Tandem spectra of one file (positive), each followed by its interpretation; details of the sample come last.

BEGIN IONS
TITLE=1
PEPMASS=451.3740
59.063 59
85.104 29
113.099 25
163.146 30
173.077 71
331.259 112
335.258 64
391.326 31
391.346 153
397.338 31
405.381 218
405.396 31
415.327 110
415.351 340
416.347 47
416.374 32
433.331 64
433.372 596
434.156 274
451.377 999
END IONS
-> Ion formula probably C28H51O4+. This scan alone may not settle the call. Retention 2.4 min.

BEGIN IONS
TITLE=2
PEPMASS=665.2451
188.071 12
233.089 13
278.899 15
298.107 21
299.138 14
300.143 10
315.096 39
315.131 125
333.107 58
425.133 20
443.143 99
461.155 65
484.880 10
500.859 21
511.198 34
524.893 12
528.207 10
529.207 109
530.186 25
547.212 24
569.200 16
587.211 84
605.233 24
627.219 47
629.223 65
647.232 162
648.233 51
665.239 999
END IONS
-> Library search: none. Ranked ion formulas (unconfirmed): C33H37N4O11+ (84% of fragment height). Losses from the precursor: H2O to 647.232, 2 H2O to 629.223. Retention 0.4 min.

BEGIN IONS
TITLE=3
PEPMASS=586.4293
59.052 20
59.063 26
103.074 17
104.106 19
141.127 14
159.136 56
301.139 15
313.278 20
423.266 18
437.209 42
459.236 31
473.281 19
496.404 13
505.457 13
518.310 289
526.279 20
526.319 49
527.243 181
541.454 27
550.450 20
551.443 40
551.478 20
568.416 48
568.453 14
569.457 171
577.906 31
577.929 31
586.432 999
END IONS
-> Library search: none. No confident formula. Losses from the precursor: H2O to 568.416. Small ions: 104.106 C5H14NO+. Retention 1.6 min.

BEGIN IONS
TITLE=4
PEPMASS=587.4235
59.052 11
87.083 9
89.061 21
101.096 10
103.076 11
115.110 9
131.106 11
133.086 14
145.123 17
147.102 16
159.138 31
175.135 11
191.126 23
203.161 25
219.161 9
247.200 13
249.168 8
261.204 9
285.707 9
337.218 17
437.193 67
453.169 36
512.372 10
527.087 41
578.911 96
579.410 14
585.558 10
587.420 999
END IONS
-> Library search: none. No confident formula. Small ions: 145.123 C8H17O2+, 133.086 C6H13O3+, 103.076 C5H11O2+. Retention 0.6 min.

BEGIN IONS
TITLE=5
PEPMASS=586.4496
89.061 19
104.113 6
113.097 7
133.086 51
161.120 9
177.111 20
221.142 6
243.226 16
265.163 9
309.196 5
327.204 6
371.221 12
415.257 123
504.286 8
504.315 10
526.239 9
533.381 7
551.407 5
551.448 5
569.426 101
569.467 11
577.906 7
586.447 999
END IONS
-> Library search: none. No confident formula. Losses from the precursor: NH3 to 569.426. Small ions: 113.097 C7H13O+. Retention 1.3 min.

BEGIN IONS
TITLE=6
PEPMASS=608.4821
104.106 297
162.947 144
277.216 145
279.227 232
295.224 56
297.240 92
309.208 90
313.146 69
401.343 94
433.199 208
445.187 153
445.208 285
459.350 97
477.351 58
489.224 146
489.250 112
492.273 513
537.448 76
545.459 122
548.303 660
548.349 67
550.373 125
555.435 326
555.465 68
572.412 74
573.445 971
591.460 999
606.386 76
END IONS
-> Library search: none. No confident formula. Losses from the precursor: H2O + NH3 to 573.445. Small ions: 104.106 C5H14NO+. Possible markers: 104.106 (choline). Retention 2.0 min.

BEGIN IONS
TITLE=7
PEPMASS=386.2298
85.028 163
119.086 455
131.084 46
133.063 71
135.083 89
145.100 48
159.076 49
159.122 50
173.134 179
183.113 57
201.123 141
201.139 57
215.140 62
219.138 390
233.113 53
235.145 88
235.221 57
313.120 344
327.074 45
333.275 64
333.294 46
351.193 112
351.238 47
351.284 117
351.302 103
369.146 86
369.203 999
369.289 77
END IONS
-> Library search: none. Ranked ion formulas (unconfirmed): C18H32N3O6+ (61% of fragment height). Losses from the precursor: NH3 to 369.203, H2O + NH3 to 351.193. Small ions: 119.086 C9H11+, 85.028 C4H5O2+. Retention 1.2 min.

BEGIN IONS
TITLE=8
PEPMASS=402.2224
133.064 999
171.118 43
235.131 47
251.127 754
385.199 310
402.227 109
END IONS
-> Ion formula probably C23H32NO5+. Estimated probability 0.67. Retention 0.9 min.
Fragment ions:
  133.064: C9H9O+
  251.127: C14H19O4+
  385.199: C23H29O5+
  402.227: precursor

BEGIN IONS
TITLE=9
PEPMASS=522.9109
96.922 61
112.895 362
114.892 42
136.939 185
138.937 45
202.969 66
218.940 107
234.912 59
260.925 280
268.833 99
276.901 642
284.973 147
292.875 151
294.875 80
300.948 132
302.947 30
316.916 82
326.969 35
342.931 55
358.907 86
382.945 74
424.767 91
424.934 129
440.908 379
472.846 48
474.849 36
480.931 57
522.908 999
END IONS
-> Reads as inorganic or metal-containing ion. Estimated probability 0.80. Retention 0.4 min.

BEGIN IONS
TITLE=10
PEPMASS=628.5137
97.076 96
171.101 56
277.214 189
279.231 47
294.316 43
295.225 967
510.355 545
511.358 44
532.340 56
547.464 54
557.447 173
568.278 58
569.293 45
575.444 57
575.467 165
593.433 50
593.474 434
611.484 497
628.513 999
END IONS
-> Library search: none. Ranked ion formulas (unconfirmed): C36H70NO7+ (59% of fragment height). Top candidate: [M+NH4]+ of C36H66O7. Under C36H70NO7+: assigned ions: 611.484 C36H67O7+, 593.474 C36H65O6+, 575.467 C36H63O5+, 295.225 C18H31O3+, 294.316 C20H40N+, 279.231 C18H31O2+, 277.214 C18H29O2+, 171.101 C9H15O3+. Retention 2.0 min.

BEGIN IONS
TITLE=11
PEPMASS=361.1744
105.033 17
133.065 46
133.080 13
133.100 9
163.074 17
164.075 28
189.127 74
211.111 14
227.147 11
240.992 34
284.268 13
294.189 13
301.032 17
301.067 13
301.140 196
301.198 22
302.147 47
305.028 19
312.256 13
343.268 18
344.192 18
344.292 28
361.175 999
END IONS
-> Ion formula C22H26NaO3+; adduct and structure open. Another ion of the same compound would help confirm this. Retention 1.6 min.

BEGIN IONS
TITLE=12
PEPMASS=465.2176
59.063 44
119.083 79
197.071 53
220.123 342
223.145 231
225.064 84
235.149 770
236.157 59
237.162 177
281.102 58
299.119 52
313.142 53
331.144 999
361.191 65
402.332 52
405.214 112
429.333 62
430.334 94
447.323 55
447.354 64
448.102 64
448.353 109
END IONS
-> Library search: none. Ranked ion formulas (unconfirmed): C30H29N2O3+ (71% of fragment height). Retention 2.4 min.

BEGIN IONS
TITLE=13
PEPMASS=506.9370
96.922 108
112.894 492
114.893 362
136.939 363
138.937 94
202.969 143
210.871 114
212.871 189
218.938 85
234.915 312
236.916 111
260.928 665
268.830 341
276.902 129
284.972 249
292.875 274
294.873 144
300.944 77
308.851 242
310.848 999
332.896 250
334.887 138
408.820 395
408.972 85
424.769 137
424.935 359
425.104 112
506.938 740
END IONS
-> Reads as inorganic or metal-containing ion. Estimated probability 0.80. Retention 0.4 min.

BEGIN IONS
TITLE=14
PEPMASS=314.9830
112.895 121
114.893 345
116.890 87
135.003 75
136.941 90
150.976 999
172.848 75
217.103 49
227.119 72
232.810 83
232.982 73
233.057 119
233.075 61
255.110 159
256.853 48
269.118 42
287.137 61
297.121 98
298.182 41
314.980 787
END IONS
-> Reads as inorganic or metal-containing ion. Estimated probability 0.80. Retention 0.4 min.

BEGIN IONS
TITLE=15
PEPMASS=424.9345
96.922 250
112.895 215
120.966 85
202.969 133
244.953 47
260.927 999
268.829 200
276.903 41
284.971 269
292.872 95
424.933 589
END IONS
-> Reads as inorganic or metal-containing ion. Estimated probability 0.80. Retention 0.4 min.

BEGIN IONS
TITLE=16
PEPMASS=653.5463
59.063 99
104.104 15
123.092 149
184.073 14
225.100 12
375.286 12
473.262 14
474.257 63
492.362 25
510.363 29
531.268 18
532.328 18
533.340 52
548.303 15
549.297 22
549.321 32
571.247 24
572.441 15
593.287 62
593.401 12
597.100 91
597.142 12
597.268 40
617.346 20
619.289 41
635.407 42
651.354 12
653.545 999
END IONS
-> Ion formula probably C38H73N2O6+. Another ion of the same compound would help confirm this. Retention 2.1 min.

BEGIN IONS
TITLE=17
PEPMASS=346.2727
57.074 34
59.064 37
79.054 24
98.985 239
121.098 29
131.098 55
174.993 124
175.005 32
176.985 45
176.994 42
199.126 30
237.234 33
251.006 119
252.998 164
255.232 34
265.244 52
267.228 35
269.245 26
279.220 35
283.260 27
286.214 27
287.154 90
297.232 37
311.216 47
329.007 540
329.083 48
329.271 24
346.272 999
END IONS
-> Ion formula probably C22H36NO2+. Much of the strong signal is not assigned to this ion. Retention 1.6 min.

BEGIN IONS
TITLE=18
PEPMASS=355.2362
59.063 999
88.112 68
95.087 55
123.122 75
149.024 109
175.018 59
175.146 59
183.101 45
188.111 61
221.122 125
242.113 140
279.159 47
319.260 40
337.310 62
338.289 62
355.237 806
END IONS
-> Ion formula C22H31N2O2+; adduct and structure open. Another ion of the same compound would help confirm this. Retention 1.3 min.

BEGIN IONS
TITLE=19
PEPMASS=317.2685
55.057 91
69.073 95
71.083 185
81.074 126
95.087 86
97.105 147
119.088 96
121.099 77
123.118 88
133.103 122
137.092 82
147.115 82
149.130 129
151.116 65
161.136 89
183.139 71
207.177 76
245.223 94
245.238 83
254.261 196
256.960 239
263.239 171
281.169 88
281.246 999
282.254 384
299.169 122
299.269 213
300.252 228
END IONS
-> Likely formula C18H36O4 ([M+H]+, ion C18H37O4+). Retention 1.9 min.

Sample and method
Species: Homo sapiens
Sample metadata: method: positive mode QTOF; time: 12 months; material: serum; clinical group: fatty liver disease (NAFLD); treatment: subcutaneous leptin
Dataset: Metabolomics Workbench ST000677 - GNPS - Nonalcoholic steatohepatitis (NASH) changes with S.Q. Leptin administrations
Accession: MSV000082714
